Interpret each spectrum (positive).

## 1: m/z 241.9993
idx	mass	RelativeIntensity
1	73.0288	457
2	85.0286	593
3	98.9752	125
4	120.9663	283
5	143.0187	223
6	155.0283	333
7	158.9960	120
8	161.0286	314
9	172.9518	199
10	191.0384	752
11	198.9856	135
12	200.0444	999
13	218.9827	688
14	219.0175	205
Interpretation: Likely inorganic or metal-containing ion. A better scan would help confirm this. Estimated probability 0.77. It comes off at 15 s.

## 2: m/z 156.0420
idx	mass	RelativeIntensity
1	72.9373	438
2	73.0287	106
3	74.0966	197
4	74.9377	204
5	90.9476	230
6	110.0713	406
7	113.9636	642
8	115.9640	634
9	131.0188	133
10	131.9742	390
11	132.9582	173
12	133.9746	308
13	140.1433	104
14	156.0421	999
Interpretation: Fragments with one fitting formula: 73.0287 C3H5O2+. It comes off at 15 s.

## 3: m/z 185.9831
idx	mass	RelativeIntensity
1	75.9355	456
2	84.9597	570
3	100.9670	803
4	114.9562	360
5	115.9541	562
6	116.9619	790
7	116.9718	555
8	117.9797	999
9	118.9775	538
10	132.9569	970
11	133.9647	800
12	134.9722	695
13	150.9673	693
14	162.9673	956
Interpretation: Likely inorganic or metal-containing ion. Estimated probability 0.80. It comes off at 15 s.

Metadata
Organism or sample type: Homo sapiens
MS platform: Q Exactive
Preparation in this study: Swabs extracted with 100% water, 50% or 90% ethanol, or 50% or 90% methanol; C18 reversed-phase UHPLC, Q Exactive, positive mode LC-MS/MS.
This injection: dilution factor: DF100; material: feces; method: C18 RP-UHPLC Q Exactive positive; dose: 1 mg feces
Study: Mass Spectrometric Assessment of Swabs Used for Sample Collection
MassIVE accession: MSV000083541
